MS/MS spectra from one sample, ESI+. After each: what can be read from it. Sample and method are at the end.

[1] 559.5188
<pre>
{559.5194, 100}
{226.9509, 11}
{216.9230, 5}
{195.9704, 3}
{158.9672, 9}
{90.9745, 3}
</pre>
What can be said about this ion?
Likely inorganic or metal-containing ion. (p = 0.65). It comes off at 748 s.

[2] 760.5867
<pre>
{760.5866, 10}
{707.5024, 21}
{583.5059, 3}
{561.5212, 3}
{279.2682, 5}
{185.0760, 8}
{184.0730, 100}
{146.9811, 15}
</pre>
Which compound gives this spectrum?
Ion C42H83NO8P+, likely [M+H]+ of C42H82NO8P; structure open. A better scan would help confirm this. (p = 0.93). It comes off at 627 s.
Peak formulas, by exact mass: 760.5866 C42H83NO8P+ (precursor); 279.2682 C19H35O+

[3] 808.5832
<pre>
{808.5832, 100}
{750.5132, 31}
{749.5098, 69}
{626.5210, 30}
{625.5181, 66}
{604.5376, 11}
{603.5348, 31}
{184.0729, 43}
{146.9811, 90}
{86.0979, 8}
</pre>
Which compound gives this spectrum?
The ion is C44H84NNaO8P+. (p = 0.95). It comes off at 470 s.
Peak formulas, by exact mass: 808.5832 C44H84NNaO8P+ (precursor); 749.5098 C41H75NaO8P+

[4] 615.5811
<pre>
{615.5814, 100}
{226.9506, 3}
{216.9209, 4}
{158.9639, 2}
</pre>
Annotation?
Likely inorganic or metal-containing ion. A better scan would help confirm this. (p = 0.78). It comes off at 732 s.

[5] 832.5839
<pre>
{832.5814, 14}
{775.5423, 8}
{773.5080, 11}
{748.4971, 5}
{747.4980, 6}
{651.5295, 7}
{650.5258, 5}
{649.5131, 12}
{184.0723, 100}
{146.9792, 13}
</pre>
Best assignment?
Tentative composition C46H84NNaO8P+. (p = 0.61). It comes off at 539 s.
Peak formulas, by exact mass: 832.5814 C46H84NNaO8P+ (precursor); 773.5080 C43H75NaO8P+

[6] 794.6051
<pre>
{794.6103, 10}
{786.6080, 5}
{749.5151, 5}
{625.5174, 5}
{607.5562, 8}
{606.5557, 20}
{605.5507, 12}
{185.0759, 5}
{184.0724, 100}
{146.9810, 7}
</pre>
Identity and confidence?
Ion C46H85NO7P+, likely [M+H]+ of C46H84NO7P; structure open. A better scan would help confirm this. (p = 0.80). It comes off at 470 s.
Peak formulas, by exact mass: 794.6103 C46H85NO7P+ (precursor); 606.5557 C35H77NO4P+; 605.5507 C39H73O4+

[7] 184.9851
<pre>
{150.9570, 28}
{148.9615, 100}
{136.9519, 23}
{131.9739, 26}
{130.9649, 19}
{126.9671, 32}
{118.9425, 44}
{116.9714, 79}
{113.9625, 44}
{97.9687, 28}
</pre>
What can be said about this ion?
Likely inorganic or metal-containing ion. (p = 0.80). It comes off at 795 s.

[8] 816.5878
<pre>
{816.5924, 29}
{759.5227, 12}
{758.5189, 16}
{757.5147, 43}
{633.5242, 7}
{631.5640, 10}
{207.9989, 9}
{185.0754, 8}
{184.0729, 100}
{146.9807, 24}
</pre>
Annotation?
Tentative composition C46H84NNaO7P+. (p = 0.85). It comes off at 564 s.
Peak formulas, by exact mass: 816.5924 C46H84NNaO7P+ (precursor); 757.5147 C43H75NaO7P+; 207.9989 C3H8NNaO6P+

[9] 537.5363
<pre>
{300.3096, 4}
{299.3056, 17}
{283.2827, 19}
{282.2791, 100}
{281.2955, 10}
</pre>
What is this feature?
Tentatively N-[2-(hexadecanoylamino)ethyl]hexadecanamide, CCCCCCCCCCCCCCCC(=O)NCCNC(=O)CCCCCCCCCCCCCCC or a related isomer (C34H68N2O2, [M+H]+). (p = 0.68). It comes off at 717 s.
Peak formulas, by exact mass: 299.3056 C18H39N2O+; 282.2791 C18H36NO+; 281.2955 C18H37N2+
Structure candidates for C34H68N2O2 [M+H]+, most likely first: 68% N-[2-(hexadecanoylamino)ethyl]hexadecanamide, CCCCCCCCCCCCCCCC(=O)NCCNC(=O)CCCCCCCCCCCCCCC; 32% other

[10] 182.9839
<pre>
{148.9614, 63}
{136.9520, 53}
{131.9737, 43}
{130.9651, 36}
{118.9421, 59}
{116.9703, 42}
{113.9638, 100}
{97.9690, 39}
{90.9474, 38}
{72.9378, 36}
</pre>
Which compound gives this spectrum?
Likely inorganic or metal-containing ion. (p = 0.80). It comes off at 798 s.

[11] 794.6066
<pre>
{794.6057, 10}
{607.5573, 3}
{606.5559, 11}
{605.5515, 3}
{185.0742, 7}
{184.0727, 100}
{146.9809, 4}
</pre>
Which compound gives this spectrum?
Probably PC O-38:5, C46H84NO7P, as [M+H]+. A better scan would help confirm this. (p = 0.78). It comes off at 512 s.
Peak formulas, by exact mass: 794.6057 C46H85NO7P+ (precursor); 606.5559 C35H77NO4P+

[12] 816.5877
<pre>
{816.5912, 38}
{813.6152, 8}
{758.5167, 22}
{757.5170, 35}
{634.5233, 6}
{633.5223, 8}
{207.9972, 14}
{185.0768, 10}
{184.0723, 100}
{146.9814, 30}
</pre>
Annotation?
Tentative composition C46H84NNaO7P+. (p = 0.85). It comes off at 530 s.
Peak formulas, by exact mass: 816.5912 C46H84NNaO7P+ (precursor); 757.5170 C43H75NaO7P+; 207.9972 C3H8NNaO6P+

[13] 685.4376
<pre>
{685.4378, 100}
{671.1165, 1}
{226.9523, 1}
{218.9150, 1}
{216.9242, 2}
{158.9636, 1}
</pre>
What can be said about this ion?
The ion is C42H63NaO4P+. This ion alone may not settle the call. It comes off at 704 s.

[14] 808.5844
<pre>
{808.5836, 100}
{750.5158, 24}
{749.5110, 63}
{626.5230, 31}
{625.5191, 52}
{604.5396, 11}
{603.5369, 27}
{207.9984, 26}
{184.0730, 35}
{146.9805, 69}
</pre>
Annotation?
The ion is C44H84NNaO8P+. (p = 0.95). It comes off at 787 s.
Peak formulas, by exact mass: 808.5836 C44H84NNaO8P+ (precursor); 749.5110 C41H75NaO8P+; 626.5230 C35H74NNaO4P+; 603.5369 C39H71O4+; 207.9984 C3H8NNaO6P+

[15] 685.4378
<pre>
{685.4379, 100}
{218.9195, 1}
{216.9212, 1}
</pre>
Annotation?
The ion is C42H63NaO4P+. This ion alone may not settle the call. It comes off at 703 s.

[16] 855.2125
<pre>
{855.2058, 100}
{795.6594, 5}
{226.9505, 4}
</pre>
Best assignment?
Likely siloxane background ion. A better scan would help confirm this. (p = 0.93). It comes off at 652 s.

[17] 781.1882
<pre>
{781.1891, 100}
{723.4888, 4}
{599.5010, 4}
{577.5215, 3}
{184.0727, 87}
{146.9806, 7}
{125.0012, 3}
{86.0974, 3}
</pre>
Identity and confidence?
Likely siloxane background ion. A better scan would help confirm this. (p = 0.93). It comes off at 627 s.

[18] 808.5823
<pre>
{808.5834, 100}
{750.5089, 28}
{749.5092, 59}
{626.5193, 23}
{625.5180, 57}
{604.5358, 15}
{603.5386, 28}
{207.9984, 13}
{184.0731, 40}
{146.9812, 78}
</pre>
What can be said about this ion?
The ion is C44H84NNaO8P+. (p = 0.95). It comes off at 630 s.
Peak formulas, by exact mass: 808.5834 C44H84NNaO8P+ (precursor); 750.5089 C40H74NNaO8P+; 749.5092 C41H75NaO8P+; 207.9984 C3H8NNaO6P+

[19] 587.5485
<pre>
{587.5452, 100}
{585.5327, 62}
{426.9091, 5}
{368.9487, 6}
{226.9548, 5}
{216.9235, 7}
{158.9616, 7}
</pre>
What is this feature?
Likely inorganic or metal-containing ion. A better scan would help confirm this. (p = 0.78). It comes off at 753 s.

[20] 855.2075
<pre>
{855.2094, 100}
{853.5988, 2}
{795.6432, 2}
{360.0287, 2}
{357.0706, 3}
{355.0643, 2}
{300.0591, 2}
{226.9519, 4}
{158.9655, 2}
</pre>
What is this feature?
Likely siloxane background ion. A better scan would help confirm this. (p = 0.93). It comes off at 653 s.

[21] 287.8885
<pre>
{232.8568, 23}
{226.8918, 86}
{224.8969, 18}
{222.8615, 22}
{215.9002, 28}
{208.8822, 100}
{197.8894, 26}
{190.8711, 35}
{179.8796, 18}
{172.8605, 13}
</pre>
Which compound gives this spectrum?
Likely inorganic or metal-containing ion. (p = 0.80). It comes off at 796 s.

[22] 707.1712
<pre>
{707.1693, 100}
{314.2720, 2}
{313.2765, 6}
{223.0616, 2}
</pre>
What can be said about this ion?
Likely siloxane background ion. A better scan would help confirm this. (p = 0.93). It comes off at 598 s.

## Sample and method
Mass spectrometer: maXis
Method: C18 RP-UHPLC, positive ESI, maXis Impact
Run type: blank
Title: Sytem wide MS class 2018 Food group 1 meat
Tags: meat, food, GFOP
